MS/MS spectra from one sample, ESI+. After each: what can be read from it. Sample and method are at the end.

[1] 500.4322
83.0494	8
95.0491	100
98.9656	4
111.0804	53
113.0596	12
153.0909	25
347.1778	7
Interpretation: By mass alone: 153.0909 C9H13O2+, 113.0596 C6H9O2+, 111.0804 C7H11O+, 95.0491 C6H7O+, 83.0494 C5H7O+. Tentative formulas, best first: C29H58NO5+ (86% of fragment height). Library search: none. RT 8.6 min.

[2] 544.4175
81.0701	23	C6H9+
83.0856	8	C6H11+
85.1011	13	C6H13+
91.9073	7
93.0703	8	C7H9+
95.0491	7	C6H7O+
95.0855	27	C7H11+
99.0440	100	C5H7O2+
109.1013	17	C8H13+
119.0855	14	C9H11+
123.0804	12	C8H11O+
136.9908	7
137.0960	8	C9H13O+
165.0906	15	C10H13O2+
179.1075	6	C11H15O2+
183.1015	9	C10H15O3+
190.2169	6
207.1017	19	C12H15O3+
267.2697	11
298.8994	7
Interpretation: Ion formula probably C28H59NNaO7+. This ion alone may not settle the call. (p = 0.87). RT 8.3 min.

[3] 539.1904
81.0698	4	C6H9+
85.0653	3	C5H9O+
93.0695	5	C7H9+
95.0855	4	C7H11+
97.1014	4	C7H13+
107.0857	6	C8H11+
121.1010	3	C9H13+
123.0805	4	C8H11O+
125.0960	10	C8H13O+
135.0808	4	C9H11O+
147.1176	4	C11H15+
149.0950	4
151.1118	5	C10H15O+
163.1114	4	C11H15O+
189.1135	5
227.1275	10	C12H19O4+
229.1445	3
277.2152	5
430.4384	4
521.3459	7
539.1888	100	precursor
Interpretation: Ion formula probably C27H32NaO10+. This ion alone may not settle the call. (p = 0.71). RT 5.8 min.

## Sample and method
Organism listed for the study: Homo sapiens
Instrument: Q Exactive
Setting: house
Material: surface swab
Extract: ethanol
Data set: Homechem LCMS data
